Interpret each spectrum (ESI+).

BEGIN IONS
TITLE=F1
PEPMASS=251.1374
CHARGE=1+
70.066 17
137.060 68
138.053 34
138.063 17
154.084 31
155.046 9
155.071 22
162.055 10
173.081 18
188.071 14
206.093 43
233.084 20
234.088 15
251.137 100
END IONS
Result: Ion formula probably C11H20N2NaO3+. This ion alone may not settle the call. (p = 0.77). RT 1.2 min.
Peak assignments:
70.066: C4H8N+ (C7H12NNaO3 lost)
137.060: C8H9O2+ (C3H11N2NaO lost)
138.053: C5H9NNaO2+ (C6H11NO lost)
154.084: C6H13NNaO2+ (C5H7NO lost)
155.071: C8H11O3+ (C3H9N2Na lost)
251.137: precursor

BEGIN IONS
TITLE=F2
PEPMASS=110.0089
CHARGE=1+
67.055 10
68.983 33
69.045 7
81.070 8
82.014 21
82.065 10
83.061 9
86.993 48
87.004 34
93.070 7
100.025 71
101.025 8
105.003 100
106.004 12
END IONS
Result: Probably not a sample metabolite as such: magnesium adduct ion, MgC3H4NO2+. (p = 0.96). RT 1.4 min.

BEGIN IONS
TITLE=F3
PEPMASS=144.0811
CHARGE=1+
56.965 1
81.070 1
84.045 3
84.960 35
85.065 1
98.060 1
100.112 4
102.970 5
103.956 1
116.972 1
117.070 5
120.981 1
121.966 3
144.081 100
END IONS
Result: Ion formula probably C10H10N+. RT 1.3 min.

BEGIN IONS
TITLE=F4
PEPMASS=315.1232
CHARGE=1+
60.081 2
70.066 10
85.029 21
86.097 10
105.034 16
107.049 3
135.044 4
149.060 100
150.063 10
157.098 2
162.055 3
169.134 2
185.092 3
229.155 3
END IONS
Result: Fragments with one fitting formula: 86.097 C5H12N+, 85.029 C4H5O2+, 70.066 C4H8N+. Formula: undetermined. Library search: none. RT 1.3 min.

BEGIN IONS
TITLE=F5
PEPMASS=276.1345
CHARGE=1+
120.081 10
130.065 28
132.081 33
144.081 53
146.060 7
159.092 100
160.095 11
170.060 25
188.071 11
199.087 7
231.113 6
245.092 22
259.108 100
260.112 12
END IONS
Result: [M+H]+ of C14H17N3O3; probably tryptophylalanine, CC(NC(=O)C(N)Cc1c[nH]c2ccccc12)C(=O)O or a near isomer. Likely class: Carboxylic acids and derivatives. (p = 0.74). RT 1.2 min.
Candidates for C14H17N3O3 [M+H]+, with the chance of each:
0.74 tryptophylalanine, CC(NC(=O)C(N)Cc1c[nH]c2ccccc12)C(=O)O
0.26 not listed
Peak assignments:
120.081: C8H10N+ (C6H8N2O3 lost)
130.065: C9H8N+ (C5H10N2O3 lost)
132.081: C9H10N+ (C5H8N2O3 lost)
144.081: C10H10N+ (C4H8N2O3 lost)
146.060: C9H8NO+ (C5H10N2O2 lost)
159.092: C10H11N2+ (C4H7NO3 lost)
170.060: C11H8NO+ (C3H10N2O2 lost)
188.071: C11H10NO2+ (C3H8N2O lost)
199.087: C12H11N2O+ (C2H7NO2 lost)
231.113: C13H15N2O2+ (CH3NO lost)
245.092: C13H13N2O3+ (CH5N lost)
259.108: C14H15N2O3+ (NH3 lost)

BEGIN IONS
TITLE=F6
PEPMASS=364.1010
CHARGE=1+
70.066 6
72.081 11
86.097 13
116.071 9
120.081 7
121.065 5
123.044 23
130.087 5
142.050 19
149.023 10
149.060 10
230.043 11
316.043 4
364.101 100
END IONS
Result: Fragments with one fitting formula: 142.050 C6H8NO3+, 130.087 C6H12NO2+, 123.044 C7H7O2+, 121.065 C8H9O+, 120.081 C8H10N+, 116.071 C5H10NO2+, 86.097 C5H12N+, 72.081 C4H10N+, 70.066 C4H8N+. Ranked ion formulas (unconfirmed): C15H19NNaO8+ (82% of fragment height). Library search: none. RT 1.3 min.

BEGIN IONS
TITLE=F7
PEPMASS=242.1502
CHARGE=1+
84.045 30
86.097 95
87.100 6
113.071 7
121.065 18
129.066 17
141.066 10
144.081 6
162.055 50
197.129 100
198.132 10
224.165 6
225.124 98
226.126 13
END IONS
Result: [M+H]+ of C11H19N3O3; a weak lead is CC(C)CC1NC(=O)C(CCC(N)=O)NC1=O or something close to it. Likely class: Carboxylic acids and derivatives. (p = 0.60). RT 1.1 min.
Candidates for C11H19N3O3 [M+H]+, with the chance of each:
0.60 CC(C)CC1NC(=O)C(CCC(N)=O)NC1=O
0.03 3-(5-butan-2-yl-3,6-dioxopiperazin-2-yl)propanamide, CCC(C)C1NC(=O)C(CCC(N)=O)NC1=O (in silico)
0.37 not listed
Peak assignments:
84.045: C4H6NO+ (C7H14N2O2 lost)
86.097: C5H12N+ (C6H8N2O3 lost)
113.071: C5H9N2O+ (C6H11NO2 lost)
121.065: C8H9O+ (C3H11N3O2 lost)
129.066: C5H9N2O2+ (C6H11NO lost)
141.066: C6H9N2O2+ (C5H11NO lost)
144.081: C10H10N+ (CH10N2O3 lost)
197.129: C10H17N2O2+ (CH3NO lost)
225.124: C11H17N2O3+ (NH3 lost)

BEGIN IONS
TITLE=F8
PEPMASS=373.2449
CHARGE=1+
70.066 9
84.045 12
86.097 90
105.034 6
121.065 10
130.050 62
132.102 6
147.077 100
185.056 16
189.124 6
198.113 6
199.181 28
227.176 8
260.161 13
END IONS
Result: [M+H]+ of C17H32N4O5; a weak lead is Ile-Ile-Gln, CCC(C)C(N)C(=O)NC(C(=O)NC(CCC(N)=O)C(=O)O)C(C)CC or something close to it. (p = 0.52). RT 1.2 min.
Candidates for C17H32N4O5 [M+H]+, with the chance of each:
0.12 Ile-Ile-Gln, CCC(C)C(N)C(=O)NC(C(=O)NC(CCC(N)=O)C(=O)O)C(C)CC
0.04 Ile-Leu-Gln, CCC(C)C(N)C(=O)NC(CC(C)C)C(=O)NC(CCC(N)=O)C(=O)O
0.03 Leu-Leu-Gln, CC(C)CC(N)C(=O)NC(CC(C)C)C(=O)NC(CCC(N)=O)C(=O)O
0.81 not listed
Peak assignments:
70.066: C4H8N+
84.045: C4H6NO+
86.097: C5H12N+
105.034: C7H5O+
121.065: C8H9O+
130.050: C5H8NO3+
132.102: C6H14NO2+
147.077: C5H11N2O3+
185.056: C7H9N2O4+ (C10H24N2O lost)
189.124: C8H17N2O3+ (C9H16N2O2 lost)
198.113: C10H16NO3+ (C7H17N3O2 lost)
199.181: C11H23N2O+ (C6H10N2O4 lost)
227.176: C12H23N2O2+ (C5H10N2O3 lost)
260.161: C11H22N3O4+ (C6H11NO lost)

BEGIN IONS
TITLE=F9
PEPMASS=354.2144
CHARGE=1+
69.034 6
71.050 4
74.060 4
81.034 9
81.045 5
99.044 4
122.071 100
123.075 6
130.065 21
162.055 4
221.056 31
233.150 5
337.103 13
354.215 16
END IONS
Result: Fragments with one fitting formula: 130.065 C9H8N+, 122.071 C6H8N3+, 81.045 C4H5N2+, 81.034 C5H5O+, 69.034 C4H5O+. Formula: undetermined. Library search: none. RT 1.3 min.

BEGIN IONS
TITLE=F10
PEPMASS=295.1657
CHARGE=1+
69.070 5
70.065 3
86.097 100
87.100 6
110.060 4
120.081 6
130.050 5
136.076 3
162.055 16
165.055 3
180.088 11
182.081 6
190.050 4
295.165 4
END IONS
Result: [M+H]+ of C15H22N2O4; probably H-Leu-Tyr-OH, CC(C)CC(N)C(=O)NC(Cc1ccc(O)cc1)C(=O)O or a near isomer. Likely class: Carboxylic acids and derivatives. (p = 0.72). RT 1.1 min.
Peak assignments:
69.070: C5H9+
86.097: C5H12N+
120.081: C8H10N+ (C7H13NO4 lost)
130.050: C5H8NO3+ (C10H15NO lost)
162.055: C9H8NO2+ (C6H15NO2 lost)
182.081: C9H12NO3+ (C6H11NO lost)
295.165: precursor

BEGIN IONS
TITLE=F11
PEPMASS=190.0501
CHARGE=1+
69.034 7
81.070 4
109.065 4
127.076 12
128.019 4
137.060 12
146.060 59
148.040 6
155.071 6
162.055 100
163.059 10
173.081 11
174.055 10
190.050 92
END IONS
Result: Likely formula C10H7NO3 ([M+H]+, ion C10H8NO3+). This scan alone may not settle the call. (p = 0.91). RT 1.4 min.
Peak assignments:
69.034: C4H5O+ (C6H3NO2 lost)
146.060: C9H8NO+ (CO2 lost)
148.040: C8H6NO2+ (C2H2O lost)
162.055: C9H8NO2+ (CO lost)
190.050: precursor

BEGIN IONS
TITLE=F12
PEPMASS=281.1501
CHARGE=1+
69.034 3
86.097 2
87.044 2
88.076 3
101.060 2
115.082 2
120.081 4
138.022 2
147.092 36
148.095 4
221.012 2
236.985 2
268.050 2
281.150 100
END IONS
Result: [M+H]+ of C14H20N2O4; a weak lead is COc1cc(C=CC(=O)NCC(O)CCN)ccc1O or something close to it. This scan alone may not settle the call. (p = 0.51). RT 1.4 min.
Candidates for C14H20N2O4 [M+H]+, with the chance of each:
0.33 COc1cc(C=CC(=O)NCC(O)CCN)ccc1O
0.09 COc1cc(C=CC(O)=NCCC(O)CN)ccc1O
0.58 not listed
Peak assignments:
69.034: C4H5O+
86.097: C5H12N+ (C9H9NO4 lost)
87.044: C4H7O2+ (C10H14N2O2 lost)
88.076: C4H10NO+ (C10H11NO3 lost)
101.060: C5H9O2+ (C9H12N2O2 lost)
120.081: C8H10N+ (C6H11NO4 lost)
147.092: C9H11N2+ (C5H10O4 lost)
281.150: precursor

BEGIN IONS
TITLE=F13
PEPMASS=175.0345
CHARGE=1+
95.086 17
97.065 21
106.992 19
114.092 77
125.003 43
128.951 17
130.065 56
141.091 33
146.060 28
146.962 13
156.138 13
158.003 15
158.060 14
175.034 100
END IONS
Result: Formula: undetermined. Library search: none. RT 1.4 min.

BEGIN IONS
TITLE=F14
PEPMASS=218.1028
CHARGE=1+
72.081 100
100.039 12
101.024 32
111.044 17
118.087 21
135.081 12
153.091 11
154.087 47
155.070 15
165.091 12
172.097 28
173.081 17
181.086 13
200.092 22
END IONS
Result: [M+H]+ of C9H15NO5; best candidate, uncertain: 2-(3-carboxypropanoylamino)-3-methylbutanoic acid, CC(C)C(NC(=O)CCC(=O)O)C(=O)O. Likely class: Carboxylic acids and derivatives. (p = 0.66). RT 1.3 min.
Candidates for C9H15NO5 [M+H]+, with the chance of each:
0.66 2-(3-carboxypropanoylamino)-3-methylbutanoic acid, CC(C)C(NC(=O)CCC(=O)O)C(=O)O
0.34 not listed
Peak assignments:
72.081: C4H10N+ (C5H6O5 lost)
100.039: C4H6NO2+ (C5H10O3 lost)
101.024: C4H5O3+ (C5H11NO2 lost)
111.044: C6H7O2+ (C3H9NO3 lost)
118.087: C5H12NO2+ (C4H4O3 lost)
154.087: C8H12NO2+ (CH2O2 + H2O lost)
155.070: C8H11O3+ (CH5NO2 lost)
172.097: C8H14NO3+ (CH2O2 lost)
173.081: C8H13O4+ (CH3NO lost)
200.092: C9H14NO4+ (H2O lost)

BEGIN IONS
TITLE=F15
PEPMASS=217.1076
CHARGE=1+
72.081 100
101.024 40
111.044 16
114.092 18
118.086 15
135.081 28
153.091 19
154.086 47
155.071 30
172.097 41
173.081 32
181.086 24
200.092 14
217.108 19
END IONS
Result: Ion formula C10H17O5+; adduct and structure open. This scan alone may not settle the call. Much of the strong signal is not assigned to this ion. RT 1.3 min.

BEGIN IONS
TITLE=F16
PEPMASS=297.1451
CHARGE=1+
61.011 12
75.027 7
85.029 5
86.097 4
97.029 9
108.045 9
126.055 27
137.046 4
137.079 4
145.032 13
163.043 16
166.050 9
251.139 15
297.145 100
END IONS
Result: Ion formula probably C14H21N2O5+. This scan alone may not settle the call. (p = 0.75). RT 1.4 min.
Peak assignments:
85.029: C4H5O2+
86.097: C5H12N+
97.029: C5H5O2+
108.045: C6H6NO+ (C8H15NO4 lost)
126.055: C6H8NO2+ (C8H13NO3 lost)
166.050: C8H8NO3+ (C6H13NO2 lost)
251.139: C13H19N2O3+ (CH2O2 lost)
297.145: precursor

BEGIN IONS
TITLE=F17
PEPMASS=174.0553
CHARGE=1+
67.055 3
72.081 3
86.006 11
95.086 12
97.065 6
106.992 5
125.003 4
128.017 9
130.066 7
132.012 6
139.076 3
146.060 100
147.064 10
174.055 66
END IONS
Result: Likely formula C10H7NO2 ([M+H]+, ion C10H8NO2+). This scan alone may not settle the call. (p = 0.82). RT 1.3 min.
Candidates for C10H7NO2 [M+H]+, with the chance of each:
0.17 2-quinolinecarboxylic acid, O=C(O)c1ccc2ccccc2n1
0.83 not listed
Peak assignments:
130.066: C9H8N+ (CO2 lost)
146.060: C9H8NO+ (CO lost)
174.055: precursor

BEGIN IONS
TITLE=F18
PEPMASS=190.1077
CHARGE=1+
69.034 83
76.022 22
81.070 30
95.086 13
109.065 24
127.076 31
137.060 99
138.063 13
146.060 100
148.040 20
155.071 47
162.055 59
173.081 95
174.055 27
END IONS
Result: Ion formula C8H16NO4+; adduct and structure open. (p = 0.98). RT 1.4 min.
Peak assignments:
69.034: C4H5O+ (C4H11NO3 lost)
81.070: C6H9+ (C2H7NO4 lost)
95.086: C7H11+ (CH5NO4 lost)
109.065: C7H9O+ (CH7NO3 lost)
127.076: C7H11O2+ (CH5NO2 lost)
137.060: C8H9O2+ (2 H2O + NH3 lost)
155.071: C8H11O3+ (H2O + NH3 lost)
173.081: C8H13O4+ (NH3 lost)

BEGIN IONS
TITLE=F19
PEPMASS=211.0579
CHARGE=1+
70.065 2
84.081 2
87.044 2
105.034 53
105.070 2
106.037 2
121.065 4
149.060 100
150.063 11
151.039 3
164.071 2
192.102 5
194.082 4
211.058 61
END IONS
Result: Ion formula C8H12NaO5+; adduct and structure open. This ion alone may not settle the call. RT 1.1 min.

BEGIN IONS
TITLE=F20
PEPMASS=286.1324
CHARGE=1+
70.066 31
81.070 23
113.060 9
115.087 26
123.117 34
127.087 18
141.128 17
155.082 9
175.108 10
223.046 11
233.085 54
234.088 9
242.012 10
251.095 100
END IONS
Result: Ion formula probably C10H24NO6S+. (p = 0.70). RT 1.4 min.
Peak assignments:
81.070: C6H9+
113.060: C6H9O2+ (C4H15NO4S lost)
123.117: C9H15+ (CH9NO6S lost)
141.128: C9H17O+ (CH7NO5S lost)
233.085: C10H17O4S+ (2 H2O + NH3 lost)
251.095: C10H19O5S+ (H2O + NH3 lost)

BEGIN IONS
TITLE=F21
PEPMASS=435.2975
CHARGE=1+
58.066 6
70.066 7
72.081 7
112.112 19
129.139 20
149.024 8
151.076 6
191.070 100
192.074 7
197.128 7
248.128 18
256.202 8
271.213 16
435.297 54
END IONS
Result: Fragments with one fitting formula: 151.076 C9H11O2+, 129.139 C7H17N2+, 112.112 C7H14N+, 72.081 C4H10N+, 70.066 C4H8N+, 58.066 C3H8N+. Ranked ion formulas (unconfirmed): C23H39N4O4+ (81% of fragment height). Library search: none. RT 1.1 min.

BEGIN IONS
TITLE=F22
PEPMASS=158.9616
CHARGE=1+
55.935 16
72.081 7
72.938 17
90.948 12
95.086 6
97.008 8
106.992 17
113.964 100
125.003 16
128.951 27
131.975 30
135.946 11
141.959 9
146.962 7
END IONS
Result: Likely inorganic or metal-containing ion. (p = 0.80). RT 1.2 min.

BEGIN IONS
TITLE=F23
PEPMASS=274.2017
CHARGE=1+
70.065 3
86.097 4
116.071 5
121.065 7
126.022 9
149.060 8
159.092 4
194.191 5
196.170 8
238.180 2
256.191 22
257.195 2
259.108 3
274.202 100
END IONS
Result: Likely formula C14H27NO4 ([M+H]+, ion C14H28NO4+). (p = 0.78). RT 1.1 min.
Candidates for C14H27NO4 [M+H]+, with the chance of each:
0.12 CC1NC(CCCCCC(O)CC(=O)O)CCC1O (in silico)
0.03 CCCC(O)CC1CCCC(CC(O)CC(=O)O)N1 (in silico)
0.85 not listed
Peak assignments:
70.065: C4H8N+
86.097: C5H12N+ (C9H16O4 lost)
116.071: C5H10NO2+ (C9H18O2 lost)
121.065: C8H9O+ (C6H19NO3 lost)
149.060: C9H9O2+ (C5H19NO2 lost)
194.191: C13H24N+ (CH4O4 lost)
196.170: C12H22NO+ (C2H6O3 lost)
238.180: C14H24NO2+ (2 H2O lost)
256.191: C14H26NO3+ (H2O lost)
274.202: precursor

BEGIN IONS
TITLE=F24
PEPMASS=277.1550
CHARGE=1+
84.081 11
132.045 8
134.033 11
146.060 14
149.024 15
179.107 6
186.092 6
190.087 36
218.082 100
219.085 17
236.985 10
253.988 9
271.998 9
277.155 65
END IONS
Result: Ion formula probably C15H21N2O3+. (p = 0.81). RT 1.4 min.
Candidates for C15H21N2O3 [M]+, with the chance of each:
0.13 C[N+](C)(C)CCOC(=O)CC1C(=O)Nc2ccccc21 (in silico)
0.87 not listed
Peak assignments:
84.081: C5H10N+ (C10H11NO3 lost)
132.045: C8H6NO+ (C7H15NO2 lost)
146.060: C9H8NO+ (C6H13NO2 lost)
149.024: C8H5O3+ (C7H16N2 lost)
179.107: C11H15O2+ (C4H6N2O lost)
186.092: C12H12NO+ (C3H9NO2 lost)
190.087: C11H12NO2+ (C4H9NO lost)
218.082: C12H12NO3+ (C3H9N lost)
277.155: precursor

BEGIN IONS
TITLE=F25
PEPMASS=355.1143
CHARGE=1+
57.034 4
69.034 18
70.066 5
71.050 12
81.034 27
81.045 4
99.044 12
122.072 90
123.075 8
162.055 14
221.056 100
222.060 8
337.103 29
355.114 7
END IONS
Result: Mass differences fit H2O to 337.103. Fragments with one fitting formula: 122.072 C6H8N3+, 99.044 C5H7O2+, 81.034 C5H5O+, 71.050 C4H7O+, 69.034 C4H5O+. Formula: undetermined. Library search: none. RT 1.2 min.

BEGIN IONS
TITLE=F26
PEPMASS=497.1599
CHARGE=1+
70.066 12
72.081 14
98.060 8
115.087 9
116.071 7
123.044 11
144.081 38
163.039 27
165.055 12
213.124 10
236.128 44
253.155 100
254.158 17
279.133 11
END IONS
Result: Fragments with one fitting formula: 144.081 C10H10N+, 123.044 C7H7O2+, 116.071 C5H10NO2+, 115.087 C5H11N2O+, 98.060 C5H8NO+, 72.081 C4H10N+, 70.066 C4H8N+. Formula: undetermined. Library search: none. RT 1.3 min.

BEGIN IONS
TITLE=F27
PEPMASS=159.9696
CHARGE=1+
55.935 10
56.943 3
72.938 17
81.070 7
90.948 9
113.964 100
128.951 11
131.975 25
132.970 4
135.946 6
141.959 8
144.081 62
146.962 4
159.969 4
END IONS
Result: Likely inorganic or metal-containing ion. (p = 0.80). RT 1.4 min.

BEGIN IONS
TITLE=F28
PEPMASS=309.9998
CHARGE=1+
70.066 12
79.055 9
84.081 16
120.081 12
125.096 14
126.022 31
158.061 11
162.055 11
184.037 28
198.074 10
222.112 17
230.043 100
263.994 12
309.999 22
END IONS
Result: Ion formula probably C10H9NNaO7S+. This ion alone may not settle the call. (p = 0.73). RT 1.2 min.
Peak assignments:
79.055: C6H7+
162.055: C9H8NO2+ (CHNaO5S lost)
184.037: C9H7NNaO2+ (CH2O5S lost)
230.043: C10H9NNaO4+ (SO3 lost)
263.994: C9H7NNaO5S+ (CH2O2 lost)
309.999: precursor

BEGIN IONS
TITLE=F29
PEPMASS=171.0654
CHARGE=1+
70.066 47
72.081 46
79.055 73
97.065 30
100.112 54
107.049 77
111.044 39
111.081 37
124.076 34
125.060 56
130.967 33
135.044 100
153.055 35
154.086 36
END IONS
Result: Mass differences fit 2 H2O to 135.044, CH2O2 to 125.060, C2H4O2 to 111.044, CH2O2 + H2O to 107.049. Fragments with one fitting formula: 153.055 C8H9O3+, 125.060 C7H9O2+, 111.081 C7H11O+, 111.044 C6H7O2+, 107.049 C7H7O+, 97.065 C6H9O+, 79.055 C6H7+. Formula: undetermined. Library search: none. RT 1.1 min.

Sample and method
Sample origin: Mus musculus
Mass spectrometer: Q Exactive
Material: feces
Method: C18 positive mode DDA Q Exactive
Data set: Maternal Infant Mouse Antibiotics
